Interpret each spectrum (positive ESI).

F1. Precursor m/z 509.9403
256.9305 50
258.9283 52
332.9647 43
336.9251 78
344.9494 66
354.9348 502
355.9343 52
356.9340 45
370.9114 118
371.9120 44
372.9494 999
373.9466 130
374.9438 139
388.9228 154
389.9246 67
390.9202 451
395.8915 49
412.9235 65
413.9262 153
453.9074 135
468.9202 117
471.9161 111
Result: Likely inorganic or metal-containing ion. RT 70 s.

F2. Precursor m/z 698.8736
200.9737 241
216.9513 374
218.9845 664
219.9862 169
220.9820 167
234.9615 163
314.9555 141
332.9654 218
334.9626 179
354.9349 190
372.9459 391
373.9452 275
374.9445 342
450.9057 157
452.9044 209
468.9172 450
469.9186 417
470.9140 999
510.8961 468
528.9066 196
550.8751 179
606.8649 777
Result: Likely inorganic or metal-containing ion. RT 70 s.

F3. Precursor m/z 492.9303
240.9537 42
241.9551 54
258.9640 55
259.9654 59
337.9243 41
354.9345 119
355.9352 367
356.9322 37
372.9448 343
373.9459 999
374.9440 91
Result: Likely inorganic or metal-containing ion. RT 71 s.

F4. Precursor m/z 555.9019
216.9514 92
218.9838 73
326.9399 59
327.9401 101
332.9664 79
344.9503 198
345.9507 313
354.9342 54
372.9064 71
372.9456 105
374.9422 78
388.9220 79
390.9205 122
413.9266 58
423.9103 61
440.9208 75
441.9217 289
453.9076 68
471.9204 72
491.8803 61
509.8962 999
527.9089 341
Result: Likely inorganic or metal-containing ion. RT 72 s.

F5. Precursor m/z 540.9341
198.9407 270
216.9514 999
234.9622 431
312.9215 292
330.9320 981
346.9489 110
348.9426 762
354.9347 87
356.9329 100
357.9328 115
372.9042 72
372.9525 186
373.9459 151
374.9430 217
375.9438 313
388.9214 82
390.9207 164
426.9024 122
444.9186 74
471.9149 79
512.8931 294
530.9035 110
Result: Likely inorganic or metal-containing ion. RT 72 s.

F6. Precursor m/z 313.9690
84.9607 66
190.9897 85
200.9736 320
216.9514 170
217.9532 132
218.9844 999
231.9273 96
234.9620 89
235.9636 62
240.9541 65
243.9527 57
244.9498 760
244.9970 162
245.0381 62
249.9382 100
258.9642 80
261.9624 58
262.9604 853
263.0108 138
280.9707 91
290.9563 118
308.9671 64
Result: Likely inorganic or metal-containing ion. RT 72 s.

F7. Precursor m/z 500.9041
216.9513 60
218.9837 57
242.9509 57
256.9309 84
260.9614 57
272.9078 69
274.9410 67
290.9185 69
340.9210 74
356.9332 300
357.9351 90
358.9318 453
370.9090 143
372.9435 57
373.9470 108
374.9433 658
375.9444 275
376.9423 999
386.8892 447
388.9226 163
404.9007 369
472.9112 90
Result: Likely inorganic or metal-containing ion. RT 73 s.

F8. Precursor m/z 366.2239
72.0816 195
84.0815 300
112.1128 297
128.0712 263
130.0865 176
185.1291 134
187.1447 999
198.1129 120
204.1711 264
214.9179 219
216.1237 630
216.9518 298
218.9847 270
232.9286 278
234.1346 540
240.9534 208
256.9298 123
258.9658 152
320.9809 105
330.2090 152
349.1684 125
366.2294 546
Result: Neutral losses: C6H10O5 to 204.1711. By mass alone: 130.0865 C6H12NO2+, 128.0712 C6H10NO2+, 112.1128 C7H14N+, 84.0815 C5H10N+, 72.0816 C4H10N+. Possible markers: 84.0815 (lysine or pipecolate immonium). RT 74 s.

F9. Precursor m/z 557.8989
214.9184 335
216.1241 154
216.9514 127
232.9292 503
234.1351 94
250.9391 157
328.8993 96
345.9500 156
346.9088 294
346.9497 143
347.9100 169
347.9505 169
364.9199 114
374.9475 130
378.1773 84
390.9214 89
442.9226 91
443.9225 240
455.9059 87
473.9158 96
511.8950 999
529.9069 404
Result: Likely inorganic or metal-containing ion. RT 74 s.

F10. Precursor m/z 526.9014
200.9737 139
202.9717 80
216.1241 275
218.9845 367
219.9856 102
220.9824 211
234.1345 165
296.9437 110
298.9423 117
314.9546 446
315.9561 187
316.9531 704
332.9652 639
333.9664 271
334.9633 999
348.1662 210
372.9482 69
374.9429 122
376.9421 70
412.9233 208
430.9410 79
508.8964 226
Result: Likely inorganic or metal-containing ion. RT 74 s.

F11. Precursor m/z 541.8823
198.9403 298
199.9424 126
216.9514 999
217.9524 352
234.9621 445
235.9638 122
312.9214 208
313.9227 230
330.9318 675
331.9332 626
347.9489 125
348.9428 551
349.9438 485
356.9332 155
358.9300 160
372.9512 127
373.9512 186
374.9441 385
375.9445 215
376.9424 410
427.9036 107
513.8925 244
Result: Likely inorganic or metal-containing ion. RT 76 s.

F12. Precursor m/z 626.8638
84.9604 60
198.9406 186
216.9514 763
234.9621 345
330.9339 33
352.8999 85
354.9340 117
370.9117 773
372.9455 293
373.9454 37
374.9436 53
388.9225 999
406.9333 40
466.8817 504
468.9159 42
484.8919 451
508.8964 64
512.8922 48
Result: Likely inorganic or metal-containing ion. RT 76 s.

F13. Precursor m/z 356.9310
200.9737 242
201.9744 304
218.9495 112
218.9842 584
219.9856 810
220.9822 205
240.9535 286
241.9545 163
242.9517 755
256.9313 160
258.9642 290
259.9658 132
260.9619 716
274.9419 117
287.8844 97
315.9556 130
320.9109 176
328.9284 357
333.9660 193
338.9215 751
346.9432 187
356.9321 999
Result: Likely inorganic or metal-containing ion. RT 76 s.

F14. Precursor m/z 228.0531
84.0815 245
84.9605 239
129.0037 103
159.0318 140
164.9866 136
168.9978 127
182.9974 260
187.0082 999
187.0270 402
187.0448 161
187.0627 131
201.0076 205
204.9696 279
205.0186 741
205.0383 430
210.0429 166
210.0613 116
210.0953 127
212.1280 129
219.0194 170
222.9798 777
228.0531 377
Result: Neutral losses: H2O to 210.0429. By mass alone: 84.0815 C5H10N+. Possible markers: 84.0815 (lysine or pipecolate immonium). RT 76 s.

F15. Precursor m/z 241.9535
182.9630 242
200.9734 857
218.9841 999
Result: Likely inorganic or metal-containing ion. RT 78 s.

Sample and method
Source given for the study: cereal vinegar sediment (food)
Mass spectrometer: Q Exactive HF-X
Preparation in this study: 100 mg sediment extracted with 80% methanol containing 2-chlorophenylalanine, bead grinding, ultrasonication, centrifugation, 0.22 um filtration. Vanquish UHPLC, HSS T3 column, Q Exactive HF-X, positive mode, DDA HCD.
Material: cereal vinegar sediment
Extract: 80% methanol
Method: positive mode, HSS T3, Q Exactive HF-X
Project: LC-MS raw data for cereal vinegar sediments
